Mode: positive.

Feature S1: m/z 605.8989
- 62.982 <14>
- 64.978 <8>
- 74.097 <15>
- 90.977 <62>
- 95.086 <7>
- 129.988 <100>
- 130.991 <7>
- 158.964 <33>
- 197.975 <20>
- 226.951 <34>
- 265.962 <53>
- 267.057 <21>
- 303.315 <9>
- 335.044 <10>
Reads as inorganic or metal-containing ion. tR 12.6 min.

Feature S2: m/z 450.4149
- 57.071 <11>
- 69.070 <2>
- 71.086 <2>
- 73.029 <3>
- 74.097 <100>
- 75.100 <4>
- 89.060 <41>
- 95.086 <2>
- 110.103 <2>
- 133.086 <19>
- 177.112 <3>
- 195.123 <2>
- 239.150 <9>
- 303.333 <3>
Best ion formula, uncertain: C25H56NO5+. tR 12.6 min.
Annotated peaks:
- 57.071 = C4H9+

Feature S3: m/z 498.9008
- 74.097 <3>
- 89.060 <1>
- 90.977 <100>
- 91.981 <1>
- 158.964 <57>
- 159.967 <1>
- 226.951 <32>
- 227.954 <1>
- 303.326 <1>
Likely salt cluster ion: C7H3O10F6Na6+. tR 12.6 min.

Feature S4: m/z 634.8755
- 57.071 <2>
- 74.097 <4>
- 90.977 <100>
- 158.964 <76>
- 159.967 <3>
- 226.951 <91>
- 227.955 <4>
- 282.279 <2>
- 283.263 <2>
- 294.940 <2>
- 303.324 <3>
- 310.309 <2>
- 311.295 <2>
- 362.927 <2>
Reads as inorganic or metal-containing ion. tR 12.6 min.

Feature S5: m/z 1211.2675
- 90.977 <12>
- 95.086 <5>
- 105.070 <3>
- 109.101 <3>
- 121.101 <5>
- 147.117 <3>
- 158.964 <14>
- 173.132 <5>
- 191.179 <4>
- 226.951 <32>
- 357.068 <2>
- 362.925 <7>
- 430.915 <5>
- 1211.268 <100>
By mass alone: 173.132 C13H17+, 109.101 C8H13+, 105.070 C8H9+, 95.086 C7H11+. tR 12.6 min.

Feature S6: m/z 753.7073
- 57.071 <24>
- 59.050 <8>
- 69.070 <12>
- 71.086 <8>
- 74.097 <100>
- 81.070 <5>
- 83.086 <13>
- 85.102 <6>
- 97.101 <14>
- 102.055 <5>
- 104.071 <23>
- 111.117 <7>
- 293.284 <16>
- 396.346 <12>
Best ion formula, uncertain: C46H93N2O5+. This ion alone may not settle the call. tR 12.6 min.
Annotated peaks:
- 57.071 = C4H9+
- 59.050 = C3H7O+
- 69.070 = C5H9+
- 71.086 = C5H11+
- 74.097 = C4H12N+
- 81.070 = C6H9+
- 83.086 = C6H11+
- 85.102 = C6H13+
- 97.101 = C7H13+
- 102.055 = C4H8NO2+
- 104.071 = C4H10NO2+
- 111.117 = C8H15+
- 293.284 = C20H37O+

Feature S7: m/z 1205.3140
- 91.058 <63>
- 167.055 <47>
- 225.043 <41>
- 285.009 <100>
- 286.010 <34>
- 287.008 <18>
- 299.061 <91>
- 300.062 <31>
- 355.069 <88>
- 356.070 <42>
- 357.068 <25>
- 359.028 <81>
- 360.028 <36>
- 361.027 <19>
Reads as siloxane background ion. tR 12.6 min.

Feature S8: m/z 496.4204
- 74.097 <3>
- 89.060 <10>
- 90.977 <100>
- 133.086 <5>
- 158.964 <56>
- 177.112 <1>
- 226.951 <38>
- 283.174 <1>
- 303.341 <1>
Best ion formula, uncertain: C26H58NO7+. Some main peaks are unassigned, so the spectrum may be mixed. tR 12.6 min.

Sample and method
Source given for the study: environmental samples
MS platform: Q Exactive HF
Preparation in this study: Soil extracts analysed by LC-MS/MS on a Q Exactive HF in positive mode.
Sample metadata: material: forest soil; method: positive mode LC-MS/MS, Q Exactive HF; setting: forest
Dataset: Tuebingen Forest Soil Meta-Metabolome
MassIVE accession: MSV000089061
